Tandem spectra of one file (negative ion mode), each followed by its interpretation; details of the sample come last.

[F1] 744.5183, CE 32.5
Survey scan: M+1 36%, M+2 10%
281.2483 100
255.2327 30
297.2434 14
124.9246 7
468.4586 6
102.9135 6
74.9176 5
Best ion formula, uncertain: C40H75NO9P-. Class: Glycerophospholipids. Estimated probability 0.79. Observed at 3.1 min.
Peak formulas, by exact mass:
297.2434 C18H33O3-
281.2483 C18H33O2-
255.2327 C16H31O2-
Ranked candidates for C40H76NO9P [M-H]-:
CCCCCCCCC=CCCCCCCCC(=O)OC(COC(=O)CCCCCCCCCCCCCCC)COP(=O)(O)OCC(N)C=O (0.11)
CCCCCCC=CCCCCCCCCCC(=O)OCC(COP(=O)(O)OCCNC(=O)CCCCCCCCCCCCC)OC(=O)CC (0.05)
CCCCCCCCC=CCCCCCCCC(=O)OCC(COP(=O)(O)OCCNC(=O)CCCCCCCCCCCCC)OC(=O)CC (0.04)
CCCCCCCCCCCC=CCCCCC(=O)OCC(COP(=O)(O)OCCNC(=O)CCCCCCCCCCCCC)OC(=O)CC (0.03)
other (0.77)

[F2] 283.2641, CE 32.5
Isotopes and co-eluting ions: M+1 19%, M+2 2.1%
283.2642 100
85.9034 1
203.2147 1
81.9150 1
Best ion formula, uncertain: C18H35O2-. Possibly formed in the source. Observed at 3.1 min.

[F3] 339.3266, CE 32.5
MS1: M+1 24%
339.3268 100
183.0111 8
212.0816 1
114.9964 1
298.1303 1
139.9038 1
Best ion formula, uncertain: C22H43O2-. Possibly formed in the source. Observed at 3.1 min.

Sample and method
Source: Homo sapiens
Acquired on: Thermo Q Exactive Orbitrap
Run details: method: reversed-phase C18, negative mode; extract: methanol; clinical group: healthy control; material: whole blood; chromatography: Reversed phase; Phenomenex Kinetex C18 (30 x 2.1mm,1.7um); disease state: Healthy control
Dataset: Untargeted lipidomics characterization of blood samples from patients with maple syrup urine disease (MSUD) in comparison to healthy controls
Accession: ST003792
